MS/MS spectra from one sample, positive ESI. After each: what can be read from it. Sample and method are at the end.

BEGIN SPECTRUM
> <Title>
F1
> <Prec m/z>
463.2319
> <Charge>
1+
71.085|0.504 <C5H11+>;
143.085|1.000 <C11H11+>;
161.095|0.483 <C11H13O+>;
171.080|0.922 <C12H11O+>;
213.092|0.483 <C14H13O2+>;
217.085|0.354 <C13H13O3+>;
231.101|0.727 <C14H15O3+>;
277.104|0.388 <C15H17O5+>;
347.148|0.541 <C19H23O6+>;
349.164|0.501 <C19H25O6+>
END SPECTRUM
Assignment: Tentative composition C25H35O8+. This scan alone may not settle the call. tR 214 s.

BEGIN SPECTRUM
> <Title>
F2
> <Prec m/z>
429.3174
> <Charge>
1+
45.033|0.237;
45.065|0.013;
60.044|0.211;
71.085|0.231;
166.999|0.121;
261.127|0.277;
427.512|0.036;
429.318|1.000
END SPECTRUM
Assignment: Tentative composition C22H46NaO6+. tR 215 s.

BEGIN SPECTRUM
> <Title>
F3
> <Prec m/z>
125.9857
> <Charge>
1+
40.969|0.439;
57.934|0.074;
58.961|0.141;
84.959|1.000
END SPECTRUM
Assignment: Likely inorganic or metal-containing ion. This scan alone may not settle the call. tR 216 s.

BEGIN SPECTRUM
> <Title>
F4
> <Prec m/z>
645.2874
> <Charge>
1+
83.049|0.277 <C5H7O+>;
161.095|0.699 <C11H13O+>;
171.079|0.368 <C12H11O+>;
172.087|0.311 <C12H12O+•>;
185.092|0.348 <C11H14NaO+>;
189.089|0.989;
195.078|0.370 <C12H12NaO+>;
207.101|0.372 <C12H15O3+>;
213.091|0.919 <C14H13O2+>;
231.101|1.000 <C14H15O3+>
END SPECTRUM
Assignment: Tentatively thapsigargicin, CC=C(C)C(=O)OC1C(C)=C2C(C1OC(=O)CCCCC)C(C)(OC(C)=O)CC(OC(=O)CCC)C1(O)C2OC(=O)C1(C)O or a related isomer (C32H46O12, [M+Na]+). Likely class: Carboxylic acids and derivatives. This ion alone may not settle the call. tR 216 s.

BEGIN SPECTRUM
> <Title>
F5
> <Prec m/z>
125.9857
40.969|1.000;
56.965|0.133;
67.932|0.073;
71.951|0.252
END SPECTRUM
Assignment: Likely inorganic or metal-containing ion. tR 218 s.

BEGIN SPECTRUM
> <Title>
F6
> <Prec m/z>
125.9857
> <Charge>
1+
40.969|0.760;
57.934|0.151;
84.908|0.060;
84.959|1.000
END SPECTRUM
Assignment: Likely inorganic or metal-containing ion. This scan alone may not settle the call. tR 219 s.

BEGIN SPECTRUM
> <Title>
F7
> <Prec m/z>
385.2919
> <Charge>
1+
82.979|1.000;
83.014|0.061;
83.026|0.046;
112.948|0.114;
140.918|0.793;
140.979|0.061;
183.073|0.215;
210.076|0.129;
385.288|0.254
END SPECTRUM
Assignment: Ion formula C20H42NaO5+; adduct and structure open. This ion alone may not settle the call. Much of the strong signal is not assigned to this ion. tR 219 s.

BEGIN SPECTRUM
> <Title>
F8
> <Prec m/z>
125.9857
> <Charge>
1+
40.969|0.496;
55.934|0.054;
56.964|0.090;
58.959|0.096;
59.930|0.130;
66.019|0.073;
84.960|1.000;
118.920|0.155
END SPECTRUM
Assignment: Likely inorganic or metal-containing ion. tR 221 s.

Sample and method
Source: Thapsia garganica
Preparation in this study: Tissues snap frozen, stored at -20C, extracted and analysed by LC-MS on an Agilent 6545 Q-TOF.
Study: Thapsia Chemical Defense
Keywords: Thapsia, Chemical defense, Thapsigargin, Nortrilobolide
